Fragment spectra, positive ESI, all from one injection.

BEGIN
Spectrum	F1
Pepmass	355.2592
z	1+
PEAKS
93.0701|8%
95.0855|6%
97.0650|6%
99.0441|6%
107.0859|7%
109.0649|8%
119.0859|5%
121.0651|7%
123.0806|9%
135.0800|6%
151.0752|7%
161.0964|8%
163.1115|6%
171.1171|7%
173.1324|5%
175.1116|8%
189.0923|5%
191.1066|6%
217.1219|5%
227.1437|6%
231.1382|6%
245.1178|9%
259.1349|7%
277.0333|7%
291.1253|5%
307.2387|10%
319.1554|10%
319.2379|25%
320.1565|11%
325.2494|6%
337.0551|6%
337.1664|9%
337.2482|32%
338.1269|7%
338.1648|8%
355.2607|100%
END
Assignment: Ion formula probably C19H35N2O4+. A better scan would help confirm this. (p = 0.74). RT 5.1 min.
Peak formulas, by exact mass: m/z 93.0701 C7H9+; m/z 95.0855 C7H11+; m/z 97.0650 C6H9O+; m/z 99.0441 C5H7O2+; m/z 107.0859 C8H11+; m/z 109.0649 C7H9O+; m/z 119.0859 C9H11+; m/z 121.0651 C8H9O+; m/z 123.0806 C8H11O+; m/z 135.0800 C9H11O+; m/z 151.0752 C9H11O2+; m/z 161.0964 C11H13O+; m/z 163.1115 C11H15O+; m/z 171.1171 C13H15+; m/z 173.1324 C13H17+; m/z 175.1116 C12H15O+; m/z 191.1066 C12H15O2+; m/z 227.1437 C16H19O+; m/z 307.2387 C18H31N2O2+; m/z 319.2379 C19H31N2O2+; m/z 325.2494 C18H33N2O3+; m/z 337.2482 C19H33N2O3+; m/z 355.2607 C19H35N2O4+ (precursor)

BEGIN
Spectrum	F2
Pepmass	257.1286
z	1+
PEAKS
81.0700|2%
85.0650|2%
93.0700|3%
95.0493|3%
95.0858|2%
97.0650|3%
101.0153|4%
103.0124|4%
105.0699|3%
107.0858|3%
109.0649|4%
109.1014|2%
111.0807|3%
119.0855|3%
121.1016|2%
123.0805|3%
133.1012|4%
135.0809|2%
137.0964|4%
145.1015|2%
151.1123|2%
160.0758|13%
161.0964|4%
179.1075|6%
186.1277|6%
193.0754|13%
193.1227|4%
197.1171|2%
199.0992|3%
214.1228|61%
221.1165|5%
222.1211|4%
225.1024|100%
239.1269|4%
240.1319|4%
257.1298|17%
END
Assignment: Ion formula probably C15H17N2O2+. (p = 0.78). RT 5.2 min.
Peak formulas, by exact mass: m/z 133.1012 C10H13+; m/z 137.0964 C9H13O+; m/z 160.0758 C10H10NO+; m/z 161.0964 C11H13O+; m/z 179.1075 C11H15O2+; m/z 186.1277 C13H16N+; m/z 193.0754 C13H9N2+; m/z 214.1228 C14H16NO+; m/z 225.1024 C14H13N2O+; m/z 257.1298 C15H17N2O2+ (precursor)

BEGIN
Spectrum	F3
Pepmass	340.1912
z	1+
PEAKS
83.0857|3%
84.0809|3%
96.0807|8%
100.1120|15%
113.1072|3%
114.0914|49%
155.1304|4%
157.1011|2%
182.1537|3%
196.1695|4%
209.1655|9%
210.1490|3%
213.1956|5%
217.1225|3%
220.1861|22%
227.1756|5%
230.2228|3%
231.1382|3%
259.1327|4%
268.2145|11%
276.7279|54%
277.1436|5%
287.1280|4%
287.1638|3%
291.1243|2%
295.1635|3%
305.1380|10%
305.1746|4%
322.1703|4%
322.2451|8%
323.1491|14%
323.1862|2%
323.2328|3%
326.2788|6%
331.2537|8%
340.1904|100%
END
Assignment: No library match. No formula scored well. Small ions: 114.0914 C6H12NO+, 113.1072 C6H13N2+, 100.1120 C6H14N+, 96.0807 C6H10N+, 84.0809 C5H10N+, 83.0857 C6H11+. RT 5.3 min.

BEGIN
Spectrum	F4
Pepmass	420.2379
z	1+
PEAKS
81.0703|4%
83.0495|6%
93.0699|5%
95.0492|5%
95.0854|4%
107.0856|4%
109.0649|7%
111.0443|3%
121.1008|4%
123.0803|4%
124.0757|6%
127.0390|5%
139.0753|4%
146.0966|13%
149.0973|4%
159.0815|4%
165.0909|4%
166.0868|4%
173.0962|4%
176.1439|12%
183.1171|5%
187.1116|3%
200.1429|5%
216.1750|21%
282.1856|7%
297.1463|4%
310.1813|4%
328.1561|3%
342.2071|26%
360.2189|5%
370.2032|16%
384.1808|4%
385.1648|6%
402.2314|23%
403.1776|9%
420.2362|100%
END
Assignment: C23H34NO6+; most likely C23H33NO6 as [M+H]+. No structure assigned. (p = 0.83). RT 5.6 min.
Peak formulas, by exact mass: m/z 81.0703 C6H9+; m/z 83.0495 C5H7O+; m/z 93.0699 C7H9+; m/z 95.0492 C6H7O+; m/z 95.0854 C7H11+; m/z 107.0856 C8H11+; m/z 109.0649 C7H9O+; m/z 111.0443 C6H7O2+; m/z 123.0803 C8H11O+; m/z 124.0757 C7H10NO+; m/z 127.0390 C6H7O3+; m/z 139.0753 C8H11O2+; m/z 146.0966 C10H12N+; m/z 165.0909 C10H13O2+; m/z 166.0868 C9H12NO2+; m/z 173.0962 C12H13O+; m/z 176.1439 C12H18N+; m/z 183.1171 C14H15+; m/z 187.1116 C13H15O+; m/z 200.1429 C14H18N+; m/z 216.1750 C15H22N+; m/z 282.1856 C19H24NO+; m/z 342.2071 C21H28NO3+; m/z 420.2362 C23H34NO6+ (precursor)

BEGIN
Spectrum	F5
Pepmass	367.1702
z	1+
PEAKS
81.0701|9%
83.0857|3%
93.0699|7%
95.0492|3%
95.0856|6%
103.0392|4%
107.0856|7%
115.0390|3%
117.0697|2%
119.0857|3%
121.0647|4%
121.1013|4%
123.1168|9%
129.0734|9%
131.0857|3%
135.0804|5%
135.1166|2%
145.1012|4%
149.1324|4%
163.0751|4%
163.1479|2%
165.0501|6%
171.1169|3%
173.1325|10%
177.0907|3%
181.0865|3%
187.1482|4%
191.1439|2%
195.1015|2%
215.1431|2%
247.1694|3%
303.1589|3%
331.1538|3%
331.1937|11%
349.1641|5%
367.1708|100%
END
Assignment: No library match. No formula scored well. Losses from the precursor: HCl to 331.1937. Small ions: 173.1325 C13H17+, 171.1169 C13H15+, 163.1479 C12H19+, 149.1324 C11H17+, 145.1012 C11H13+, 135.1166 C10H15+, 135.0804 C9H11O+, 131.0857 C10H11+, 123.1168 C9H15+, 121.0647 C8H9O+, 119.0857 C9H11+, 117.0697 C9H9+, 115.0390 C5H7O3+, 107.0856 C8H11+, 103.0392 C4H7O3+, 95.0856 C7H11+, 95.0492 C6H7O+, 93.0699 C7H9+, 83.0857 C6H11+, 81.0701 C6H9+. RT 5.6 min.

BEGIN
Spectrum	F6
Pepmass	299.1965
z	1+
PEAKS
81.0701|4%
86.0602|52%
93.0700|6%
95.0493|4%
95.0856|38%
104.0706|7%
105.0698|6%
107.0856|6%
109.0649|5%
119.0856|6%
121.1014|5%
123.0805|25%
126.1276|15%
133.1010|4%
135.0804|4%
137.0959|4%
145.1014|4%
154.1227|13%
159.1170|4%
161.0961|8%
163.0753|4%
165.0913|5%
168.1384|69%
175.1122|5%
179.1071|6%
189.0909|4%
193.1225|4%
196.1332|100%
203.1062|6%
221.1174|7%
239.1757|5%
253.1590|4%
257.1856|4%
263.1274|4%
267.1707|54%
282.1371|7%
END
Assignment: Ion formula probably C15H27N2O4+. Another ion of the same compound would help confirm this. (p = 0.77). RT 5.6 min.
Peak formulas, by exact mass: m/z 86.0602 C4H8NO+; m/z 93.0700 C7H9+; m/z 95.0493 C6H7O+; m/z 95.0856 C7H11+; m/z 104.0706 C4H10NO2+; m/z 105.0698 C8H9+; m/z 107.0856 C8H11+; m/z 109.0649 C7H9O+; m/z 119.0856 C9H11+; m/z 123.0805 C8H11O+; m/z 126.1276 C8H16N+; m/z 133.1010 C10H13+; m/z 135.0804 C9H11O+; m/z 137.0959 C9H13O+; m/z 154.1227 C9H16NO+; m/z 159.1170 C12H15+; m/z 161.0961 C11H13O+; m/z 165.0913 C10H13O2+; m/z 168.1384 C10H18NO+; m/z 175.1122 C12H15O+; m/z 179.1071 C11H15O2+; m/z 193.1225 C12H17O2+; m/z 196.1332 C11H18NO2+; m/z 203.1062 C13H15O2+; m/z 221.1174 C13H17O3+; m/z 239.1757 C13H23N2O2+; m/z 267.1707 C14H23N2O3+

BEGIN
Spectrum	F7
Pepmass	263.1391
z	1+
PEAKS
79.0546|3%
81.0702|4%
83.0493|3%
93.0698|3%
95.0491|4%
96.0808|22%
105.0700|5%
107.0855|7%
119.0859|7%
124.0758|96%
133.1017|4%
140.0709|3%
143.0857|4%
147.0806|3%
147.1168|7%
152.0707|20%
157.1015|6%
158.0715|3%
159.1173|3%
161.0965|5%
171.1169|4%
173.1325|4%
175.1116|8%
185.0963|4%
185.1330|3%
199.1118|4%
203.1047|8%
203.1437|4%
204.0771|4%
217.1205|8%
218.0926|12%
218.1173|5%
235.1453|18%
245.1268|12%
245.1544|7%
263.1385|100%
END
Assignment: Ion formula probably C14H19N2O3+. (p = 0.80). RT 6.0 min.
Peak formulas, by exact mass: m/z 81.0702 C6H9+; m/z 95.0491 C6H7O+; m/z 96.0808 C6H10N+; m/z 105.0700 C8H9+; m/z 107.0855 C8H11+; m/z 119.0859 C9H11+; m/z 124.0758 C7H10NO+; m/z 133.1017 C10H13+; m/z 143.0857 C11H11+; m/z 147.1168 C11H15+; m/z 152.0707 C8H10NO2+; m/z 157.1015 C12H13+; m/z 161.0965 C11H13O+; m/z 171.1169 C13H15+; m/z 173.1325 C13H17+; m/z 175.1116 C12H15O+; m/z 185.0963 C13H13O+; m/z 218.1173 C13H16NO2+; m/z 263.1385 C14H19N2O3+ (precursor)

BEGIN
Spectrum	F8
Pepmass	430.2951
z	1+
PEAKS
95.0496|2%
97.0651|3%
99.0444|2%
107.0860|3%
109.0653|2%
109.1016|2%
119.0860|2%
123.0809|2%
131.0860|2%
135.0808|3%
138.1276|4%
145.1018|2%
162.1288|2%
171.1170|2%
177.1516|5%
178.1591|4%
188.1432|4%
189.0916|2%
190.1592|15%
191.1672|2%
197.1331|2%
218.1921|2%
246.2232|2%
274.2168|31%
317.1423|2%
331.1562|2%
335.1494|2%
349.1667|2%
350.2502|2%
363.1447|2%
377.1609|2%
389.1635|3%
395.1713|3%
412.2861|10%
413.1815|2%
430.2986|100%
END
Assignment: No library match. No formula scored well. Small ions: 171.1170 C13H15+, 138.1276 C9H16N+, 135.0808 C9H11O+, 131.0860 C10H11+, 123.0809 C8H11O+, 119.0860 C9H11+, 109.1016 C8H13+, 107.0860 C8H11+, 99.0444 C5H7O2+, 97.0651 C6H9O+. RT 6.0 min.

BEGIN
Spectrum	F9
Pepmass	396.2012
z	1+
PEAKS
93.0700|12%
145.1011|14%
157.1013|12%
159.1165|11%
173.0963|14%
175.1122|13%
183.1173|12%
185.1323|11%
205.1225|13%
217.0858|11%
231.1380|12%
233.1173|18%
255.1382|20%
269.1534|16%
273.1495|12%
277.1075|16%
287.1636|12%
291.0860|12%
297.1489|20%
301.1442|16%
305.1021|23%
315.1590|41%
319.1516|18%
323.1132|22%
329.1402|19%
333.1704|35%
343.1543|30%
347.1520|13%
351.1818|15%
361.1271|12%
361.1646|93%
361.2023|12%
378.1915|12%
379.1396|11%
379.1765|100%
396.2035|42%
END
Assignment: C20H30NO7+; most likely C20H26O7 as [M+NH4]+. No structure assigned. (p = 0.93). RT 6.2 min.
Peak formulas, by exact mass: m/z 93.0700 C7H9+; m/z 145.1011 C11H13+; m/z 157.1013 C12H13+; m/z 159.1165 C12H15+; m/z 173.0963 C12H13O+; m/z 175.1122 C12H15O+; m/z 183.1173 C14H15+; m/z 185.1323 C14H17+; m/z 205.1225 C13H17O2+; m/z 217.0858 C13H13O3+; m/z 231.1380 C15H19O2+; m/z 233.1173 C14H17O3+; m/z 255.1382 C17H19O2+; m/z 269.1534 C18H21O2+; m/z 273.1495 C17H21O3+; m/z 277.1075 C15H17O5+; m/z 287.1636 C18H23O3+; m/z 297.1489 C19H21O3+; m/z 301.1442 C18H21O4+; m/z 315.1590 C19H23O4+; m/z 323.1132 C16H19O7+; m/z 333.1704 C19H25O5+; m/z 343.1543 C20H23O5+; m/z 361.1646 C20H25O6+; m/z 378.1915 C20H28NO6+; m/z 396.2035 C20H30NO7+ (precursor)

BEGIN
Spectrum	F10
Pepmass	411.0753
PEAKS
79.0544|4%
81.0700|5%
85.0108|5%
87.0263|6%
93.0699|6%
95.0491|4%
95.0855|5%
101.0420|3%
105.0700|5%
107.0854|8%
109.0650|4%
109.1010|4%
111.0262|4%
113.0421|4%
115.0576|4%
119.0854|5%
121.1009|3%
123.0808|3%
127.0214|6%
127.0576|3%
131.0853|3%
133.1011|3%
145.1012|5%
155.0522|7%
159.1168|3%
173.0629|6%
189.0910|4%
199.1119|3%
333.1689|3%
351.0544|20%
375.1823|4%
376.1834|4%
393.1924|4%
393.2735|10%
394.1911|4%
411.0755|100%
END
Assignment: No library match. No formula scored well. Losses from the precursor: C2H4O2 to 351.0544. Small ions: 159.1168 C12H15+, 145.1012 C11H13+, 133.1011 C10H13+, 131.0853 C10H11+, 123.0808 C8H11O+, 119.0854 C9H11+, 109.1010 C8H13+, 109.0650 C7H9O+, 107.0854 C8H11+, 105.0700 C8H9+, 95.0855 C7H11+, 95.0491 C6H7O+, 93.0699 C7H9+, 81.0700 C6H9+, 79.0544 C6H7+. RT 6.5 min.

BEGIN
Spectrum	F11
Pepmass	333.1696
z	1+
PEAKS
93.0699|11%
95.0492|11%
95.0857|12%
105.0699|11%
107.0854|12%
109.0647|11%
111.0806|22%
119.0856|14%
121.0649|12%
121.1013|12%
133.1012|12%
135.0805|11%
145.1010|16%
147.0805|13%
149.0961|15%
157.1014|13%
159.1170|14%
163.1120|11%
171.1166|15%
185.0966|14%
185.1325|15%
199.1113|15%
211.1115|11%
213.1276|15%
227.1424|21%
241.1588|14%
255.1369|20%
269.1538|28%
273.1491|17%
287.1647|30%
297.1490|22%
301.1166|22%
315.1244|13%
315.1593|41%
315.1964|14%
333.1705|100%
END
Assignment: Ion formula C19H25O5+; adduct and structure open. A better scan would help confirm this. (p = 0.98). RT 6.5 min.
Peak formulas, by exact mass: m/z 93.0699 C7H9+; m/z 95.0492 C6H7O+; m/z 95.0857 C7H11+; m/z 105.0699 C8H9+; m/z 107.0854 C8H11+; m/z 109.0647 C7H9O+; m/z 111.0806 C7H11O+; m/z 119.0856 C9H11+; m/z 121.0649 C8H9O+; m/z 133.1012 C10H13+; m/z 135.0805 C9H11O+; m/z 145.1010 C11H13+; m/z 147.0805 C10H11O+; m/z 149.0961 C10H13O+; m/z 157.1014 C12H13+; m/z 159.1170 C12H15+; m/z 163.1120 C11H15O+; m/z 171.1166 C13H15+; m/z 185.0966 C13H13O+; m/z 185.1325 C14H17+; m/z 199.1113 C14H15O+; m/z 211.1115 C15H15O+; m/z 213.1276 C15H17O+; m/z 227.1424 C16H19O+; m/z 241.1588 C17H21O+; m/z 269.1538 C18H21O2+; m/z 273.1491 C17H21O3+; m/z 287.1647 C18H23O3+; m/z 297.1490 C19H21O3+; m/z 315.1593 C19H23O4+; m/z 333.1705 C19H25O5+ (precursor)

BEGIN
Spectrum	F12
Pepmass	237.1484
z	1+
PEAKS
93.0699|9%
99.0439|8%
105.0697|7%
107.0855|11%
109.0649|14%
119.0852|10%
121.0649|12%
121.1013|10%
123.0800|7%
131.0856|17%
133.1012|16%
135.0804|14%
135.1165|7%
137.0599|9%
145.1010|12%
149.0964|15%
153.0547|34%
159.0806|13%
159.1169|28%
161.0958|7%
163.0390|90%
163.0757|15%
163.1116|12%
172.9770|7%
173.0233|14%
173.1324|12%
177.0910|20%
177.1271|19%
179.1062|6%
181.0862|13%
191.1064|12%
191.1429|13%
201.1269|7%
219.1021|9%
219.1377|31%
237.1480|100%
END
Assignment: Ion formula C14H21O3+; adduct and structure open. (p = 1.00). RT 6.8 min.
Peak formulas, by exact mass: m/z 93.0699 C7H9+; m/z 99.0439 C5H7O2+; m/z 105.0697 C8H9+; m/z 107.0855 C8H11+; m/z 109.0649 C7H9O+; m/z 119.0852 C9H11+; m/z 121.0649 C8H9O+; m/z 123.0800 C8H11O+; m/z 131.0856 C10H11+; m/z 133.1012 C10H13+; m/z 135.0804 C9H11O+; m/z 135.1165 C10H15+; m/z 137.0599 C8H9O2+; m/z 145.1010 C11H13+; m/z 149.0964 C10H13O+; m/z 153.0547 C8H9O3+; m/z 159.0806 C11H11O+; m/z 159.1169 C12H15+; m/z 161.0958 C11H13O+; m/z 163.0757 C10H11O2+; m/z 163.1116 C11H15O+; m/z 173.1324 C13H17+; m/z 177.0910 C11H13O2+; m/z 177.1271 C12H17O+; m/z 179.1062 C11H15O2+; m/z 181.0862 C10H13O3+; m/z 191.1064 C12H15O2+; m/z 191.1429 C13H19O+; m/z 201.1269 C14H17O+; m/z 219.1377 C14H19O2+; m/z 237.1480 C14H21O3+ (precursor)

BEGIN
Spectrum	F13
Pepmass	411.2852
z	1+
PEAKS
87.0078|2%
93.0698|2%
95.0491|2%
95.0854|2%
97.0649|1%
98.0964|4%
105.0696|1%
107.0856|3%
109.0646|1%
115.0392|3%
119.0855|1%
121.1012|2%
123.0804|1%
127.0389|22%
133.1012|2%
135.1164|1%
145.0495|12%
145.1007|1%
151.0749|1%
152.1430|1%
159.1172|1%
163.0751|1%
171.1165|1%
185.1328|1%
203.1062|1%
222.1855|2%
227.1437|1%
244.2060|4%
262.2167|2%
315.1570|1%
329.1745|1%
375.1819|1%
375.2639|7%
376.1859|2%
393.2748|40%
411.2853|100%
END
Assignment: C22H39N2O5+; most likely C22H38N2O5 as [M+H]+. No structure assigned. (p = 0.88). RT 6.8 min.
Peak formulas, by exact mass: m/z 93.0698 C7H9+; m/z 95.0491 C6H7O+; m/z 95.0854 C7H11+; m/z 98.0964 C6H12N+; m/z 107.0856 C8H11+; m/z 115.0392 C5H7O3+; m/z 127.0389 C6H7O3+; m/z 145.0495 C6H9O4+; m/z 222.1855 C14H24NO+; m/z 244.2060 C17H26N+; m/z 262.2167 C17H28NO+; m/z 375.2639 C22H35N2O3+; m/z 393.2748 C22H37N2O4+; m/z 411.2853 C22H39N2O5+ (precursor)

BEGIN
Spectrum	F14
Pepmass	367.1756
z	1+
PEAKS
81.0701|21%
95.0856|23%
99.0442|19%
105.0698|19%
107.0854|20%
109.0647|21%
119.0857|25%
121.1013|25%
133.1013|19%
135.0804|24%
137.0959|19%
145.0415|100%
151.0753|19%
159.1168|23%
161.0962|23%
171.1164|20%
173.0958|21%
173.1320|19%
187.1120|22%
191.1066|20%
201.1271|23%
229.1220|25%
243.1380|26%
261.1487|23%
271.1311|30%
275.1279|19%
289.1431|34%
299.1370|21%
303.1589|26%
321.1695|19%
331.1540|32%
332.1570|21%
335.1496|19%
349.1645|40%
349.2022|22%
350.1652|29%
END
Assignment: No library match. No formula scored well. Losses from the precursor: H2O to 349.1645, 2 H2O to 331.1540, CH2O2 + H2O to 303.1589, C6H12O6 to 187.1120. Small ions: 173.1320 C13H17+, 171.1164 C13H15+, 159.1168 C12H15+, 151.0753 C9H11O2+, 137.0959 C9H13O+, 135.0804 C9H11O+, 133.1013 C10H13+, 119.0857 C9H11+, 109.0647 C7H9O+, 107.0854 C8H11+, 105.0698 C8H9+, 99.0442 C5H7O2+, 95.0856 C7H11+, 81.0701 C6H9+. RT 6.9 min.

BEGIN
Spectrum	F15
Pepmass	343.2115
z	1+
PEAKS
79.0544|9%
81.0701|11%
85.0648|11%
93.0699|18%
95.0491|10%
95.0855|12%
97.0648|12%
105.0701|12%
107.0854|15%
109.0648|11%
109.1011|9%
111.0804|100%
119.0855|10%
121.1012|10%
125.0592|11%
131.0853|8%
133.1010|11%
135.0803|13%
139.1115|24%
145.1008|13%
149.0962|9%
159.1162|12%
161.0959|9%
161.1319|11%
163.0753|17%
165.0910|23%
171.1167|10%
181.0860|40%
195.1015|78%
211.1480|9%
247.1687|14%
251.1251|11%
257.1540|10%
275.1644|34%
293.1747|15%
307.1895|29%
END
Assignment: C18H31O6+; most likely C18H30O6 as [M+H]+. No structure assigned. (p = 0.74). RT 7.5 min.
Peak formulas, by exact mass: m/z 79.0544 C6H7+; m/z 81.0701 C6H9+; m/z 85.0648 C5H9O+; m/z 93.0699 C7H9+; m/z 95.0491 C6H7O+; m/z 95.0855 C7H11+; m/z 97.0648 C6H9O+; m/z 105.0701 C8H9+; m/z 107.0854 C8H11+; m/z 109.0648 C7H9O+; m/z 109.1011 C8H13+; m/z 111.0804 C7H11O+; m/z 119.0855 C9H11+; m/z 125.0592 C7H9O2+; m/z 131.0853 C10H11+; m/z 133.1010 C10H13+; m/z 135.0803 C9H11O+; m/z 139.1115 C9H15O+; m/z 145.1008 C11H13+; m/z 149.0962 C10H13O+; m/z 159.1162 C12H15+; m/z 161.0959 C11H13O+; m/z 161.1319 C12H17+; m/z 163.0753 C10H11O2+; m/z 165.0910 C10H13O2+; m/z 171.1167 C13H15+; m/z 181.0860 C10H13O3+; m/z 195.1015 C11H15O3+; m/z 211.1480 C16H19+; m/z 247.1687 C16H23O2+; m/z 257.1540 C17H21O2+; m/z 275.1644 C17H23O3+; m/z 293.1747 C17H25O4+; m/z 307.1895 C18H27O4+

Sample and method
Source given for the study: environmental samples
Acquired on: Q Exactive
Method: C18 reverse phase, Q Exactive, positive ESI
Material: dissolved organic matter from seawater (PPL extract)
Extract: solid phase extraction (PPL), methanol
Dataset: Lab ETNP 2017 and 2018
